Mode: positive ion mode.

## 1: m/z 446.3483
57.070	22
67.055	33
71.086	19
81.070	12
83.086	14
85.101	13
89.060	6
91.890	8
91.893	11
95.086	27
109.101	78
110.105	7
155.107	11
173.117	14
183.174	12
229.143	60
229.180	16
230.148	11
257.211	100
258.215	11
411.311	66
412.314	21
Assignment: Ion formula probably C24H48NO6+. tR 6.3 min.
Peaks: 57.070 = C4H9+ | 67.055 = C5H7+ | 71.086 = C5H11+ | 81.070 = C6H9+ | 83.086 = C6H11+ | 85.101 = C6H13+ | 95.086 = C7H11+ | 109.101 = C8H13+ | 155.107 = C9H15O2+ | 173.117 = C9H17O3+ | 183.174 = C12H23O+ | 229.143 = C12H21O4+ | 229.180 = C13H25O3+ | 257.211 = C15H29O3+ | 411.311 = C24H43O5+ loss of H2O + NH3

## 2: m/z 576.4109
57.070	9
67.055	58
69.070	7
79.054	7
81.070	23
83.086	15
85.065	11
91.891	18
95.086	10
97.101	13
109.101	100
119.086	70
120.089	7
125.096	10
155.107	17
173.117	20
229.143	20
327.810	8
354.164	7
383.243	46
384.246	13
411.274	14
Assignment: C30H58NO9+; most likely C30H54O9 as [M+NH4]+. No structure assigned. Confidence 0.75. tR 6.7 min.
Peaks: 57.070 = C4H9+ | 67.055 = C5H7+ | 69.070 = C5H9+ | 79.054 = C6H7+ | 81.070 = C6H9+ | 83.086 = C6H11+ | 85.065 = C5H9O+ | 95.086 = C7H11+ | 97.101 = C7H13+ | 109.101 = C8H13+ | 119.086 = C9H11+ | 125.096 = C8H13O+ | 155.107 = C9H15O2+ | 173.117 = C9H17O3+ | 229.143 = C12H21O4+

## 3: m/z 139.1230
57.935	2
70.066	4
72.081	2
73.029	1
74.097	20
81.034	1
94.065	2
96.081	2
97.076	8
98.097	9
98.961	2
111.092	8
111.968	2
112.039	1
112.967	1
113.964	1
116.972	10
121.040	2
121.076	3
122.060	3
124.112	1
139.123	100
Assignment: Ion formula probably C8H15N2+. Confidence 0.88. tR 6.2 min.
Peaks: 70.066 = C4H8N+ loss of C4H7N | 72.081 = C4H10N+ loss of C4H5N | 74.097 = C4H12N+ loss of C4H3N | 94.065 = C6H8N+ loss of C2H7N | 96.081 = C6H10N+ loss of C2H5N | 97.076 = C5H9N2+ loss of C3H6 | 98.097 = C6H12N+ loss of C2H3N | 111.092 = C6H11N2+ loss of C2H4 | 139.123 = C8H15N2+ (precursor)

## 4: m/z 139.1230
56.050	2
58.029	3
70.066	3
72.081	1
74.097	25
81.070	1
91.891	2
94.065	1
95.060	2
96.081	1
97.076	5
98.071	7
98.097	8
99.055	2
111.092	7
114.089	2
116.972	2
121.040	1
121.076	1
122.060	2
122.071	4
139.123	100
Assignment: Ion formula probably C8H15N2+. Confidence 0.87. tR 7.0 min.
Peaks: 56.050 = C3H6N+ loss of C5H9N | 70.066 = C4H8N+ loss of C4H7N | 72.081 = C4H10N+ loss of C4H5N | 74.097 = C4H12N+ loss of C4H3N | 81.070 = C6H9+ loss of C2H6N2 | 94.065 = C6H8N+ loss of C2H7N | 95.060 = C5H7N2+ loss of C3H8 | 96.081 = C6H10N+ loss of C2H5N | 97.076 = C5H9N2+ loss of C3H6 | 98.097 = C6H12N+ loss of C2H3N | 111.092 = C6H11N2+ loss of C2H4 | 139.123 = C8H15N2+ (precursor)

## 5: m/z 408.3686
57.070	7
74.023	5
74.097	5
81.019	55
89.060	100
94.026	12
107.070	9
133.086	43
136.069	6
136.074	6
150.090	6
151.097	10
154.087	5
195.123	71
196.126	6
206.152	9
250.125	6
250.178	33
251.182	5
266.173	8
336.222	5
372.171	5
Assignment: C22H50NO5+; most likely C22H46O5 as [M+NH4]+. No structure assigned. Class: Organooxygen compounds. Confidence 0.76. tR 6.6 min.
Structure candidates for C22H46O5 [M+NH4]+, most likely first: 0.28 2-[2-[2-(2-tetradecoxyethoxy)ethoxy]ethoxy]ethanol, CCCCCCCCCCCCCCOCCOCCOCCOCCO | 0.03 CCCCCCCCCCCCC(C)OCCOCCOCCOCCO (in silico) | 0.69 not listed
Peaks: 57.070 = C4H9+ | 81.019 = CH5O4+ | 107.070 = C4H11O3+ | 151.097 = C6H15O4+ | 195.123 = C8H19O5+

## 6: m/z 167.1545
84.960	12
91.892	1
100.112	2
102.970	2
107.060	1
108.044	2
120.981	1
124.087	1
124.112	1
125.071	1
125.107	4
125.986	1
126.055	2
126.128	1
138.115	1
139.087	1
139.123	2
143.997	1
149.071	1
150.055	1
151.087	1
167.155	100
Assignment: Ion formula probably C10H19N2+. May be an in-source fragment. tR 6.1 min.

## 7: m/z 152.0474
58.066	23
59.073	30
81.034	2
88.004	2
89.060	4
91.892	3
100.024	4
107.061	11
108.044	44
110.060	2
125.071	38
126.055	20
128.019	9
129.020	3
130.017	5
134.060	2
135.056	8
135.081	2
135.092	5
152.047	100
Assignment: Ion formula probably C6H11KNO+. Another ion of the same compound would help confirm this. tR 6.2 min.

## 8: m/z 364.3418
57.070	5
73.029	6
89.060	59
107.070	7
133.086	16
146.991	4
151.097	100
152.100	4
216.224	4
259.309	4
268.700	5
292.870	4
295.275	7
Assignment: [M+NH4]+ of C20H42O4; a weak lead is 2-[2-(2-tetradecoxyethoxy)ethoxy]ethanol, CCCCCCCCCCCCCCOCCOCCOCCO or something close to it. Class: Organooxygen compounds. Confidence 0.50. tR 6.6 min.
Structure candidates for C20H42O4 [M+NH4]+, most likely first: 0.50 2-[2-(2-tetradecoxyethoxy)ethoxy]ethanol, CCCCCCCCCCCCCCOCCOCCOCCO | 0.05 2-[2-(2-tetradecan-2-yloxyethoxy)ethoxy]ethanol, CCCCCCCCCCCCC(C)OCCOCCOCCO | 0.45 not listed
Peaks: 57.070 = C4H9+ | 73.029 = C3H5O2+ | 107.070 = C4H11O3+ | 151.097 = C6H15O4+

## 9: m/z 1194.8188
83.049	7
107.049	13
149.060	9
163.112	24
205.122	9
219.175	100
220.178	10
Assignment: Likely Antioxidant 1010, CC(C)(C)c1cc(CCC(=O)OCC(COC(=O)CCc2cc(C(C)(C)C)c(O)c(C(C)(C)C)c2)(COC(=O)CCc2cc(C(C)(C)C)c(O)c(C(C)(C)C)c2)COC(=O)CCc2cc(C(C)(C)C)c(O)c(C(C)(C)C)c2)cc(C(C)(C)C)c1O (C73H108O12, [M+NH4]+). Confidence 0.73. tR 6.5 min.
Structure candidates for C73H108O12 [M+NH4]+, most likely first: 0.73 Antioxidant 1010, CC(C)(C)c1cc(CCC(=O)OCC(COC(=O)CCc2cc(C(C)(C)C)c(O)c(C(C)(C)C)c2)(COC(=O)CCc2cc(C(C)(C)C)c(O)c(C(C)(C)C)c2)COC(=O)CCc2cc(C(C)(C)C)c(O)c(C(C)(C)C)c2)cc(C(C)(C)C)c1O | 0.27 not listed
Peaks: 83.049 = C5H7O+ | 107.049 = C7H7O+ hydroxybenzyl | 149.060 = C9H9O2+ | 163.112 = C11H15O+ | 205.122 = C13H17O2+ | 219.175 = C15H23O+ from *Cc1cc(C(C)(C)C)c(O)c(C(C)(C)C)c1

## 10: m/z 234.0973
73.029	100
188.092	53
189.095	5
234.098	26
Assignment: C9H16NO6+; most likely C9H15NO6 as [M+H]+. No structure assigned. Class: Carboxylic acids and derivatives. Confidence 0.87. tR 7.0 min.
Structure candidates for C9H15NO6 [M+H]+, most likely first: 0.46 2-[bis(2-formyloxyethyl)amino]ethyl formate, O=COCCN(CCOC=O)CCOC=O | 0.04 3-[bis(2-formyloxyethyl)amino]propanoic acid, O=COCCN(CCOC=O)CCC(=O)O | 0.50 not listed
Peaks: 73.029 = C3H5O2+ | 188.092 = C8H14NO4+ loss of CH2O2 | 234.098 = C9H16NO6+ (precursor)

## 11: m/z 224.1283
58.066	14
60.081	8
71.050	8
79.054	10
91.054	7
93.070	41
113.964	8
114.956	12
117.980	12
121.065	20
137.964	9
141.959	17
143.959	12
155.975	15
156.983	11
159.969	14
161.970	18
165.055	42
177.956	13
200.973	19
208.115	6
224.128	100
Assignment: Composition C12H18NO3+; not identified further. tR 6.1 min.

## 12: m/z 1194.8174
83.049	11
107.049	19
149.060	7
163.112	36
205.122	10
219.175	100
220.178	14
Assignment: Likely Antioxidant 1010, CC(C)(C)c1cc(CCC(=O)OCC(COC(=O)CCc2cc(C(C)(C)C)c(O)c(C(C)(C)C)c2)(COC(=O)CCc2cc(C(C)(C)C)c(O)c(C(C)(C)C)c2)COC(=O)CCc2cc(C(C)(C)C)c(O)c(C(C)(C)C)c2)cc(C(C)(C)C)c1O (C73H108O12, [M+NH4]+). Confidence 0.70. tR 6.1 min.
Structure candidates for C73H108O12 [M+NH4]+, most likely first: 0.70 Antioxidant 1010, CC(C)(C)c1cc(CCC(=O)OCC(COC(=O)CCc2cc(C(C)(C)C)c(O)c(C(C)(C)C)c2)(COC(=O)CCc2cc(C(C)(C)C)c(O)c(C(C)(C)C)c2)COC(=O)CCc2cc(C(C)(C)C)c(O)c(C(C)(C)C)c2)cc(C(C)(C)C)c1O | 0.30 not listed
Peaks: 83.049 = C5H7O+ | 107.049 = C7H7O+ hydroxybenzyl | 149.060 = C9H9O2+ | 163.112 = C11H15O+ | 205.122 = C13H17O2+ | 219.175 = C15H23O+ from *Cc1cc(C(C)(C)C)c(O)c(C(C)(C)C)c1

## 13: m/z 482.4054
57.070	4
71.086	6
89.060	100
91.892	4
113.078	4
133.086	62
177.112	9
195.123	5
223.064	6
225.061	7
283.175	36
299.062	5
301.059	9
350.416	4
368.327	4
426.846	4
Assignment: C25H56NO7+; most likely C25H52O7 as [M+NH4]+. No structure assigned. Confidence 0.79. tR 6.2 min.
Structure candidates for C25H52O7 [M+NH4]+, most likely first: 0.13 CCCCCCCCCCCCCOCCOCCOCCOCCOCCOCCO | 0.07 CCCCCCCCCCCC(C)OCCOCCOCCOCCOCCOCCO (in silico) | 0.80 not listed
Peaks: 57.070 = C4H9+ | 71.086 = C5H11+ | 195.123 = C8H19O5+ | 283.175 = C12H27O7+

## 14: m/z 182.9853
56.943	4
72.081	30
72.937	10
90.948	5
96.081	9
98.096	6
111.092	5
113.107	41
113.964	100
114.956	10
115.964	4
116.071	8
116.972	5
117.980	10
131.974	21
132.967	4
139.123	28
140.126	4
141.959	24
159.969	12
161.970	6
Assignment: Likely inorganic or metal-containing ion. Confidence 0.80. tR 6.2 min.

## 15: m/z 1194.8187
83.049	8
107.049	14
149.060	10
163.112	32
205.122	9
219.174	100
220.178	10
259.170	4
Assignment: Likely Antioxidant 1010, CC(C)(C)c1cc(CCC(=O)OCC(COC(=O)CCc2cc(C(C)(C)C)c(O)c(C(C)(C)C)c2)(COC(=O)CCc2cc(C(C)(C)C)c(O)c(C(C)(C)C)c2)COC(=O)CCc2cc(C(C)(C)C)c(O)c(C(C)(C)C)c2)cc(C(C)(C)C)c1O (C73H108O12, [M+NH4]+). Confidence 0.73. tR 6.7 min.
Structure candidates for C73H108O12 [M+NH4]+, most likely first: 0.73 Antioxidant 1010, CC(C)(C)c1cc(CCC(=O)OCC(COC(=O)CCc2cc(C(C)(C)C)c(O)c(C(C)(C)C)c2)(COC(=O)CCc2cc(C(C)(C)C)c(O)c(C(C)(C)C)c2)COC(=O)CCc2cc(C(C)(C)C)c(O)c(C(C)(C)C)c2)cc(C(C)(C)C)c1O | 0.27 not listed
Peaks: 83.049 = C5H7O+ | 107.049 = C7H7O+ hydroxybenzyl | 149.060 = C9H9O2+ | 163.112 = C11H15O+ | 205.122 = C13H17O2+ | 219.174 = C15H23O+ from *Cc1cc(C(C)(C)C)c(O)c(C(C)(C)C)c1 | 259.170 = C17H23O2+

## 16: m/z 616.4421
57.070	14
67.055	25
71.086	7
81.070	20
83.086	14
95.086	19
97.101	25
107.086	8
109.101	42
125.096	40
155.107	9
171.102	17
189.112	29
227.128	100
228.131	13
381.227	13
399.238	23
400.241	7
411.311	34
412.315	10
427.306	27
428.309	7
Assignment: Tentative formulas, best first: C33H62NO9+ (score 0.63, explains 85%). Under C33H62NO9+: fragments: 427.306 C24H43O6+, 411.311 C24H43O5+, 399.238 C21H35O7+, 227.128 C12H19O4+, 189.112 C9H17O4+, 171.102 C9H15O3+, 155.107 C9H15O2+, 125.096 C8H13O+, 109.101 C8H13+, 107.086 C8H11+, 97.101 C7H13+, 95.086 C7H11+, 83.086 C6H11+, 81.070 C6H9+, 71.086 C5H11+, 67.055 C5H7+, 57.070 C4H9+. tR 6.9 min.

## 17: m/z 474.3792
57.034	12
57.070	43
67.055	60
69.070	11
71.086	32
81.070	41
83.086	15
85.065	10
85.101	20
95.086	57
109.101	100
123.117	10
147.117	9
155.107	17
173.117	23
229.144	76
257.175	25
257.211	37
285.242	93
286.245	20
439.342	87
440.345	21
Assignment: Ion formula probably C26H52NO6+. tR 6.7 min.
Peaks: 57.034 = C3H5O+ | 57.070 = C4H9+ | 67.055 = C5H7+ | 69.070 = C5H9+ | 71.086 = C5H11+ | 81.070 = C6H9+ | 83.086 = C6H11+ | 85.065 = C5H9O+ | 85.101 = C6H13+ | 95.086 = C7H11+ | 109.101 = C8H13+ | 123.117 = C9H15+ | 147.117 = C11H15+ | 155.107 = C9H15O2+ | 173.117 = C9H17O3+ | 229.144 = C12H21O4+ | 257.175 = C14H25O4+ | 257.211 = C15H29O3+ | 285.242 = C17H33O3+ | 439.342 = C26H47O5+ loss of H2O + NH3

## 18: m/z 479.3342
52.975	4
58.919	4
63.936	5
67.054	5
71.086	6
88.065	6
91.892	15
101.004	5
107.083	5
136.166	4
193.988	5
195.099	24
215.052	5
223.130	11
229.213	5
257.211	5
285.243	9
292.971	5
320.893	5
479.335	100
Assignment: Composition C26H48NaO6+; not identified further. A better scan would help confirm this. tR 6.7 min.

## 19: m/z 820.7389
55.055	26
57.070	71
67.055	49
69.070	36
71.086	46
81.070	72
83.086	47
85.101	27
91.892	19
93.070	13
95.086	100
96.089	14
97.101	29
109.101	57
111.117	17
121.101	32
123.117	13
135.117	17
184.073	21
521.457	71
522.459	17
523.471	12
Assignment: C51H98NO6+; most likely C51H94O6 as [M+NH4]+. No structure assigned. Confidence 0.77. tR 6.7 min.
Peaks: 55.055 = C4H7+ | 57.070 = C4H9+ | 67.055 = C5H7+ | 69.070 = C5H9+ | 71.086 = C5H11+ | 81.070 = C6H9+ | 83.086 = C6H11+ | 85.101 = C6H13+ | 93.070 = C7H9+ | 95.086 = C7H11+ | 97.101 = C7H13+ | 109.101 = C8H13+ | 111.117 = C8H15+ | 121.101 = C9H13+ | 123.117 = C9H15+ | 135.117 = C10H15+ | 184.073 = C9H12O4+• | 521.457 = C33H61O4+ | 523.471 = C33H63O4+

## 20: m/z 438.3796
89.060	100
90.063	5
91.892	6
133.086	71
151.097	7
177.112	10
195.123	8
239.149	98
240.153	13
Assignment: C23H52NO6+; most likely C23H48O6 as [M+NH4]+. No structure assigned. Class: Organooxygen compounds. Confidence 0.90. tR 6.2 min.
Structure candidates for C23H48O6 [M+NH4]+, most likely first: 0.13 2-[2-[2-[2-(2-tridecoxyethoxy)ethoxy]ethoxy]ethoxy]ethanol, CCCCCCCCCCCCCOCCOCCOCCOCCOCCO | 0.08 CCCCCCCCCCCC(C)OCCOCCOCCOCCOCCO (in silico) | 0.03 CCCCCCCC(CCCCC)OCCOCCOCCOCCOCCO | 0.76 not listed
Peaks: 151.097 = C6H15O4+ | 195.123 = C8H19O5+ | 239.149 = C10H23O6+

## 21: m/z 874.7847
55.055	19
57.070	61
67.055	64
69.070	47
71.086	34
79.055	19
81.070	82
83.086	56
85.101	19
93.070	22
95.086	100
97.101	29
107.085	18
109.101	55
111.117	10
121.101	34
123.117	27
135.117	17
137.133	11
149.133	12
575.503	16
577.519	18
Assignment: Ion formula probably C55H104NO6+. tR 6.8 min.
Peaks: 55.055 = C4H7+ | 57.070 = C4H9+ | 67.055 = C5H7+ | 69.070 = C5H9+ | 71.086 = C5H11+ | 79.055 = C6H7+ | 81.070 = C6H9+ | 83.086 = C6H11+ | 85.101 = C6H13+ | 93.070 = C7H9+ | 95.086 = C7H11+ | 97.101 = C7H13+ | 107.085 = C8H11+ | 109.101 = C8H13+ | 111.117 = C8H15+ | 121.101 = C9H13+ | 123.117 = C9H15+ | 135.117 = C10H15+ | 137.133 = C10H17+ | 149.133 = C11H17+ | 575.503 = C37H67O4+ | 577.519 = C37H69O4+

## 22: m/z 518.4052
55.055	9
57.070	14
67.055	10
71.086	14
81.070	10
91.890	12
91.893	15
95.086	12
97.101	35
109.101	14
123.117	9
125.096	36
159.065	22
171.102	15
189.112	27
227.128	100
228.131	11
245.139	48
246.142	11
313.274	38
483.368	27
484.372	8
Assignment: Ion formula probably C28H56NO7+. tR 7.0 min.
Peaks: 55.055 = C4H7+ | 57.070 = C4H9+ | 67.055 = C5H7+ | 71.086 = C5H11+ | 81.070 = C6H9+ | 95.086 = C7H11+ | 97.101 = C7H13+ | 109.101 = C8H13+ | 123.117 = C9H15+ | 125.096 = C8H13O+ | 159.065 = C7H11O4+ | 171.102 = C9H15O3+ | 189.112 = C9H17O4+ | 227.128 = C12H19O4+ | 245.139 = C12H21O5+ | 313.274 = C19H37O3+ | 483.368 = C28H51O6+ loss of H2O + NH3

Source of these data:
Source: Homo sapiens
Instrument: Q Exactive
Study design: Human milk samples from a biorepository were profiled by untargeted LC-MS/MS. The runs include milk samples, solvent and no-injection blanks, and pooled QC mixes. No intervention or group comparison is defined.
Sample: material: human milk
